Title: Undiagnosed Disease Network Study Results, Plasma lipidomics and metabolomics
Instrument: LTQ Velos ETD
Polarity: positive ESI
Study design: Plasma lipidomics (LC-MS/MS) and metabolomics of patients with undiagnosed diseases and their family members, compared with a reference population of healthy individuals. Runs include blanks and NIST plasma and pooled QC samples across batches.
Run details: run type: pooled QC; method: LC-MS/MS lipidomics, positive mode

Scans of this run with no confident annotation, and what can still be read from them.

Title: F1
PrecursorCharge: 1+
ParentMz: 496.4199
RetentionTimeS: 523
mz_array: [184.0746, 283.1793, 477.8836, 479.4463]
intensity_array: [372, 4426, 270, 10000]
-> Likely formula C26H54O7 ([M+NH4]+, ion C26H58NO7+). Much of the strong signal is not assigned to this ion.

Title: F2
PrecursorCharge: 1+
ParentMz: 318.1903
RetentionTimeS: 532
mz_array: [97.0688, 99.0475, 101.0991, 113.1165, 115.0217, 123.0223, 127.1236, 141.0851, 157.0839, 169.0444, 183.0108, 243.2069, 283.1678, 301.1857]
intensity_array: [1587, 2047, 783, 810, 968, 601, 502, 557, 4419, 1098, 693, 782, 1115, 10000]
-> The ion is C15H28NO6+. A better scan would help confirm this.

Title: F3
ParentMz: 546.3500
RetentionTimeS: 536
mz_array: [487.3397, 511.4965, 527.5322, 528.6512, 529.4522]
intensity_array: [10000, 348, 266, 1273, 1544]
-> A weak lead: LPC 18:0, C26H54NO7P, [M+Na]+. A better scan would help confirm this.

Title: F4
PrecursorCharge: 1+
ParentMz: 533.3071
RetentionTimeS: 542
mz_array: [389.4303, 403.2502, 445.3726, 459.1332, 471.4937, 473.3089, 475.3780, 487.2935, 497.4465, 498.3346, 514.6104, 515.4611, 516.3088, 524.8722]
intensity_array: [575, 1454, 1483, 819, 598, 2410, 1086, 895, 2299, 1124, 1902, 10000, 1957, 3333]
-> Tentative composition C30H45O8+. A better scan would help confirm this.

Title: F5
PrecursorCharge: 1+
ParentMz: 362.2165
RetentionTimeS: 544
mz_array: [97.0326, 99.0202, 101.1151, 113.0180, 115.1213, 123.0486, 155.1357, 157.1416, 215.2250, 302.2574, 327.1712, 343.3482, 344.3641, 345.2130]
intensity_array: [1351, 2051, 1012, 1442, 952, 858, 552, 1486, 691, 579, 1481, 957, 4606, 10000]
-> The ion is C17H32NO7+. A better scan would help confirm this.

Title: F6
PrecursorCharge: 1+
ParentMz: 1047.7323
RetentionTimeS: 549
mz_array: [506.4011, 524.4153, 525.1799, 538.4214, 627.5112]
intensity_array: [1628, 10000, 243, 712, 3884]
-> The ion is C52H109N2O14P2+. A better scan would help confirm this. Much of the strong signal is not assigned to this ion.

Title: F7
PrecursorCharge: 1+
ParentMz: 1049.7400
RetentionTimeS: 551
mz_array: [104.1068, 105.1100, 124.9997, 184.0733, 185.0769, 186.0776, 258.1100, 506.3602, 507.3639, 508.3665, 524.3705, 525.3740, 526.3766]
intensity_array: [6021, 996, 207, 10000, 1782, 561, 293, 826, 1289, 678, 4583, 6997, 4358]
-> The ion is C52H109N2O14P2+. What was isolated is the M+2 isotope of that ion.

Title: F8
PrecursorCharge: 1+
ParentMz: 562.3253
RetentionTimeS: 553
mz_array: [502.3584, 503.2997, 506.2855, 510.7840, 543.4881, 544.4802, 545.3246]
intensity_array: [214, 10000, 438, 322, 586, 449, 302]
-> The ion is C26H54KNO7P+. A better scan would help confirm this. Much of the strong signal is not assigned to this ion.

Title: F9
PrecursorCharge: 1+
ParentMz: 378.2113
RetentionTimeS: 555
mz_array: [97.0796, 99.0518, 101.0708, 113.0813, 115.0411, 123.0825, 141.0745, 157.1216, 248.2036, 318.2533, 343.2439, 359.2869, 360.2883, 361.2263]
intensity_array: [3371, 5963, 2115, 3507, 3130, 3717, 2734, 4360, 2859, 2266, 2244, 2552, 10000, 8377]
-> Small ions: 113.0813 C4H9N4+, 101.0708 C4H9N2O+. Formula: undetermined. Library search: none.

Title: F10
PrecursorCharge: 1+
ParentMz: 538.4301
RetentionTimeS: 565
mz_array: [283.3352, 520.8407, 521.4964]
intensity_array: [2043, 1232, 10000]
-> The ion is C28H60NO8+. A better scan would help confirm this. Much of the strong signal is not assigned to this ion.

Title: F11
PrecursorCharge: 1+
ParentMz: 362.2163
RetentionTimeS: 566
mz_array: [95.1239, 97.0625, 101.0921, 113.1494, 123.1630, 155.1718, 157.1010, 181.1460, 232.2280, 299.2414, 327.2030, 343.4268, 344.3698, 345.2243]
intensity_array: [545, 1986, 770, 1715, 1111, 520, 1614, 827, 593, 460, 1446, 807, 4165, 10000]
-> The ion is C17H32NO7+. A better scan would help confirm this.

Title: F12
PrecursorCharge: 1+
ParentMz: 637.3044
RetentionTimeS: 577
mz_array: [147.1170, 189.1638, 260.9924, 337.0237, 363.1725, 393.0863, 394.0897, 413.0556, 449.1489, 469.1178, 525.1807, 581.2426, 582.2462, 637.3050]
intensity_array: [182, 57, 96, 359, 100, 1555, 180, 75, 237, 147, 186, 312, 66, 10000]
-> Precursor loses C4H8 to 581.2426. Small ions: 147.1170 C11H15+. Formula: undetermined. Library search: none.

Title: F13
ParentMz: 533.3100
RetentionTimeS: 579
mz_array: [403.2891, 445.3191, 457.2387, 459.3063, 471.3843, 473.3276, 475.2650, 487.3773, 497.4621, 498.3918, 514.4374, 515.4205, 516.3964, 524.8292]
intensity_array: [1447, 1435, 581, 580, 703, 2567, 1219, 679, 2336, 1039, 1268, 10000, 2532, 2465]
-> Tentative composition C30H45O8+. A better scan would help confirm this.

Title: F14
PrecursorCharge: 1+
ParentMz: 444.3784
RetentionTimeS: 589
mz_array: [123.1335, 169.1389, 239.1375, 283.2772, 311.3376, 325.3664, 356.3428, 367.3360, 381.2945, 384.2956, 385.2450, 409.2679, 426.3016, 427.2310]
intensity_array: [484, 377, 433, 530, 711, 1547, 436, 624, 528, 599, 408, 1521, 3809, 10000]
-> Tentative composition C24H50N3O4+. A better scan would help confirm this. Much of the strong signal is not assigned to this ion.

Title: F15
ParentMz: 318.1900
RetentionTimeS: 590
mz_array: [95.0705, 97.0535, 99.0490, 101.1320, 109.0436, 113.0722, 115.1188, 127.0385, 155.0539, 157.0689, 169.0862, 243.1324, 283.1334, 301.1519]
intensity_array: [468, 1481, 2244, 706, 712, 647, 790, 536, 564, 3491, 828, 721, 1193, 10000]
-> The ion is C15H28NO6+. A better scan would help confirm this.

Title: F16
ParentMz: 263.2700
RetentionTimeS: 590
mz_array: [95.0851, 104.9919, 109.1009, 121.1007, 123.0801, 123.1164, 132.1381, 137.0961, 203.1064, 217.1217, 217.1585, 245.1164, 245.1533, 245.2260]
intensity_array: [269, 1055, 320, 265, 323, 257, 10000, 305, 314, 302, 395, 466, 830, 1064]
assignment: [null, null, null, null, null, null, "C7H18NO+", null, null, null, null, null, null, null]
-> Tentative composition C14H35N2O2+.

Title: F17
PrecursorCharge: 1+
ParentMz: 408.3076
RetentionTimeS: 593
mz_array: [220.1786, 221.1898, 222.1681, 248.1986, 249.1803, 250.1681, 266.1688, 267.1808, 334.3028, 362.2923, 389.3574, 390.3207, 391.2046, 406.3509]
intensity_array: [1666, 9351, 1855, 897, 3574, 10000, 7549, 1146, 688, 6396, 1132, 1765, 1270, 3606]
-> Tentative composition C22H43NNaO4+. Another ion of the same compound would help confirm this. Much of the strong signal is not assigned to this ion.

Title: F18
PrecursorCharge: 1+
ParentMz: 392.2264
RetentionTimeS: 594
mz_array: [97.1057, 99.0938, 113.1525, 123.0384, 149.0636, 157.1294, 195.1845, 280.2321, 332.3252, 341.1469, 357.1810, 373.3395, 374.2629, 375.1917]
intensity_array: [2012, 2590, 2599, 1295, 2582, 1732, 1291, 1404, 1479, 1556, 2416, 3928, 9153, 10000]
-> Formula: undetermined. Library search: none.

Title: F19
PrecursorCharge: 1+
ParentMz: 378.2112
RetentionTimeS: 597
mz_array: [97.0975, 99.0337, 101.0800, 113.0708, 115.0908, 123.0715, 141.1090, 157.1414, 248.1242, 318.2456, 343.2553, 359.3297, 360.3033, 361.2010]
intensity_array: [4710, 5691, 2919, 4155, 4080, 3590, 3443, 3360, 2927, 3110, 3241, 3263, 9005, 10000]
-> Tentative composition C17H32NO8+. A better scan would help confirm this. Much of the strong signal is not assigned to this ion.

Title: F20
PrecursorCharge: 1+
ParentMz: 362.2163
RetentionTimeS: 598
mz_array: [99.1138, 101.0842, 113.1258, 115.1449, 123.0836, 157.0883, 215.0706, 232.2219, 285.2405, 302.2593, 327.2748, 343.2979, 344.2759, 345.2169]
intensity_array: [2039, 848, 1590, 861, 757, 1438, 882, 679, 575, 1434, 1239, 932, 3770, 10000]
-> The ion is C17H32NO7+. A better scan would help confirm this.

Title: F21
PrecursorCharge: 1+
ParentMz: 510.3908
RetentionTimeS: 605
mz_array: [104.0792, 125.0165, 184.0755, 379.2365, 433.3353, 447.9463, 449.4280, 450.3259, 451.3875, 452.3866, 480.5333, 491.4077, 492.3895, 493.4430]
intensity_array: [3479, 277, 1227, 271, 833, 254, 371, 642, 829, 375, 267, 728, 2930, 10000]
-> Tentative composition C26H57NO6P+. Much of the strong signal is not assigned to this ion.

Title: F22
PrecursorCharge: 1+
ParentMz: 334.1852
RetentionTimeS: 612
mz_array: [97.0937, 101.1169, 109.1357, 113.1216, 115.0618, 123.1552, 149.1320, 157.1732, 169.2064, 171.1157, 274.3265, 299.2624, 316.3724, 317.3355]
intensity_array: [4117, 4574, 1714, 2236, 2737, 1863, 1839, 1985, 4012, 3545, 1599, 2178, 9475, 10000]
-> Formula: undetermined. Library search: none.

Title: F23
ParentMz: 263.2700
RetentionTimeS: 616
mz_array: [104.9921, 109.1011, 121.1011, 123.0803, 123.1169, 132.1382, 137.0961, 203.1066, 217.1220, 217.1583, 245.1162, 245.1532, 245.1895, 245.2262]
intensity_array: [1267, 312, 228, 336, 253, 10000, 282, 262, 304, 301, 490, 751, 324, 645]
assignment: [null, null, null, null, null, "C7H18NO+", null, null, null, null, null, null, null, null]
-> Tentative composition C14H35N2O2+.

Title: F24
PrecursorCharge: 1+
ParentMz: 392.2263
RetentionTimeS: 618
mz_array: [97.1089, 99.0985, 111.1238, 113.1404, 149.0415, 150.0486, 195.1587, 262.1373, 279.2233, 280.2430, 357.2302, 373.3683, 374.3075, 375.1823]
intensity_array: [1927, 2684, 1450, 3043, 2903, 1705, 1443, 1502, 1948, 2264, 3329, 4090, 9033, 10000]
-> Tentative composition C18H34NO8+. A better scan would help confirm this.

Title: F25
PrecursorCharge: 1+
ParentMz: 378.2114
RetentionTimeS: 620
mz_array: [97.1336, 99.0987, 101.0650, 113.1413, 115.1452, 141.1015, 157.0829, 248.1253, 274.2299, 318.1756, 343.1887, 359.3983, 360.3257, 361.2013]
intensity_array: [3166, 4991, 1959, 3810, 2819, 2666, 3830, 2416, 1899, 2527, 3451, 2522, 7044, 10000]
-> Formula: undetermined. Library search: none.

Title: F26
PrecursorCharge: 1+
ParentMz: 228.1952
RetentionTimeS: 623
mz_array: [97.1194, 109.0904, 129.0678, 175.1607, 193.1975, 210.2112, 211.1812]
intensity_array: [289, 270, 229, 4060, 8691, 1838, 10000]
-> The ion is C13H26NO2+. Much of the strong signal is not assigned to this ion.

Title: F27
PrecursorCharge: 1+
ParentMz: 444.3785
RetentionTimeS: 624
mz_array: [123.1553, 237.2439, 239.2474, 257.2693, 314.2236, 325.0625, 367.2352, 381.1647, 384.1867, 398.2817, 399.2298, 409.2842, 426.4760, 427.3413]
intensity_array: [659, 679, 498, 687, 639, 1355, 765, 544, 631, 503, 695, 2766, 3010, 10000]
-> Likely siloxane background ion. A better scan would help confirm this.

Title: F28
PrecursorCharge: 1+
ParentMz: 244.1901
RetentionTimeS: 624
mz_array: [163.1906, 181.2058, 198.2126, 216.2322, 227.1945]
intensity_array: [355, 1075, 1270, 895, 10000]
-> The ion is C13H26NO3+. A better scan would help confirm this. Much of the strong signal is not assigned to this ion.

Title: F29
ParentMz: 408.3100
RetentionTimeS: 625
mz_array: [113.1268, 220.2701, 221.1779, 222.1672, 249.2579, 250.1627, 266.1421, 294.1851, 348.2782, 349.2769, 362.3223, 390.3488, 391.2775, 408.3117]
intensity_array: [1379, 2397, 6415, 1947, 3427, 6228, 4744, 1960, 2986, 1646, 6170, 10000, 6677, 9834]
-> Tentative composition C24H42NO4+.
